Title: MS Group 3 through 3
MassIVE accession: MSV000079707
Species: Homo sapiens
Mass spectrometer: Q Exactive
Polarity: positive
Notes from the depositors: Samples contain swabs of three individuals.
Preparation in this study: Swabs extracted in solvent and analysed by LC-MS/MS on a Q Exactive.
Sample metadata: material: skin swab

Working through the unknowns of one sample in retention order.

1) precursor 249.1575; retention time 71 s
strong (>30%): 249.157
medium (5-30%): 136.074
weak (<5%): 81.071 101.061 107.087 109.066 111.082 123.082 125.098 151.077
The ion is C12H22N2NaO2+. This scan alone may not settle the call.

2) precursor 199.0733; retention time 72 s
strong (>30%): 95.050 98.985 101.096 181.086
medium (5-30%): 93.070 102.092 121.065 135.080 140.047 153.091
Neutral losses: H3PO4 to 101.096. Assigned ions: 101.096 C6H13O+, 98.985 H4O4P+, 95.050 C6H7O+. Best ion formula, uncertain: C6H16O5P+. Some main peaks are unassigned, so the spectrum may be mixed.

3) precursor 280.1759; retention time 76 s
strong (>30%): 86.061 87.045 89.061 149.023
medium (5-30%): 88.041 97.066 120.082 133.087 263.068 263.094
By mass alone: 87.045 C4H7O2+, 86.061 C4H8NO+. No confident formula. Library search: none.

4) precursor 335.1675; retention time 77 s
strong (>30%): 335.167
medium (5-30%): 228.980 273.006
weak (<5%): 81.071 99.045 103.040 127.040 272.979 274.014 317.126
The ion is C13H28NaO8+. Another ion of the same compound would help confirm this.

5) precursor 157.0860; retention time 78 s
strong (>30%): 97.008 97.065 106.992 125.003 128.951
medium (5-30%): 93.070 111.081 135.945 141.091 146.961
Neutral losses: CH2O2 to 111.081, C2H4O2 to 97.065, CH2O2 + H2O to 93.070. Peaks explained: 111.081 C7H11O+, 97.065 C6H9O+, 93.070 C7H9+. C8H13O3+; most likely C8H12O3 as [M+H]+. No structure assigned. Some main peaks are unassigned, so the spectrum may be mixed.

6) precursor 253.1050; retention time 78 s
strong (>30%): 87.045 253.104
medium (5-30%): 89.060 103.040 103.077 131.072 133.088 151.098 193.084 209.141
Neutral losses: C2H4O2 to 193.084. Best ion formula, uncertain: C11H18NaO5+.

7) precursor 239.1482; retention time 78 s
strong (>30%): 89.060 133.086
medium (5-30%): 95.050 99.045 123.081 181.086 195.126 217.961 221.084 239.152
[M+H]+ of C10H22O6; a weak lead is pentaethylene glycol, OCCOCCOCCOCCOCCO or something close to it. (p = 0.58).
Possible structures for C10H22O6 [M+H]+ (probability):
  pentaethylene glycol, OCCOCCOCCOCCOCCO (0.43)
  other (0.57)

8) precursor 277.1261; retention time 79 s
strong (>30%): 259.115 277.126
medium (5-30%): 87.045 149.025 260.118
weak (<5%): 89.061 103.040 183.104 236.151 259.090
Neutral losses: H2O to 259.115. Candidate ion formulas, none certain: C16H21O2S+ 0.16. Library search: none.

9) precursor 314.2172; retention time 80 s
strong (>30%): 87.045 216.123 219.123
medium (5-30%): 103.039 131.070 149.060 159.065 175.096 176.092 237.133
Best ion formula, uncertain: C13H32NO7+. This spectrum alone may not be enough to confirm it. (p = 0.68)

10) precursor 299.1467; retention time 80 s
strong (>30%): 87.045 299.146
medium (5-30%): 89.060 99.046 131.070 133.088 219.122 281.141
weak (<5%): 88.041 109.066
By mass alone: 131.070 C6H11O3+, 89.060 C4H9O2+, 87.045 C4H7O2+. Often a marker: 89.060 (polyethylene glycol unit); isomers are possible. No confident formula. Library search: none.

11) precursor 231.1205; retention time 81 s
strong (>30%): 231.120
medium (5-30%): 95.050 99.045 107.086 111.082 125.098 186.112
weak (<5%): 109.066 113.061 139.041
Best ion formula, uncertain: C9H20NaO5+. This spectrum alone may not be enough to confirm it.

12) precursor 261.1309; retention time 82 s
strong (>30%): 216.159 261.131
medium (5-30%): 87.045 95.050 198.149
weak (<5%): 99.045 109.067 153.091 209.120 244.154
Best ion formula, uncertain: C10H22NaO6+. Another ion of the same compound would help confirm this.

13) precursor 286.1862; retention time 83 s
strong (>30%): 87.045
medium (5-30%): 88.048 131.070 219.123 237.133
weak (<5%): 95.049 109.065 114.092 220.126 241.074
Peaks explained: 219.123 C10H19O5+, 87.045 C4H7O2+. C11H28NO7+; most likely C11H24O7 as [M+NH4]+. No structure assigned. (p = 0.71).
Possible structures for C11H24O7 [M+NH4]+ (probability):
  COC(O)COCCOCCOCCOCCO (0.15)
  other (0.85)

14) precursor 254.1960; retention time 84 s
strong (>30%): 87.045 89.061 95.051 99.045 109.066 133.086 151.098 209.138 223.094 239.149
Neutral losses: C2H7N to 209.138. No confident formula. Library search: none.

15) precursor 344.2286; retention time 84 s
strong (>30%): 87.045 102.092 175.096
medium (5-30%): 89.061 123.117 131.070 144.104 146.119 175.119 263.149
By mass alone: 131.070 C6H11O3+, 123.117 C9H15+, 102.092 C5H12NO+, 87.045 C4H7O2+. No confident formula. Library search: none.
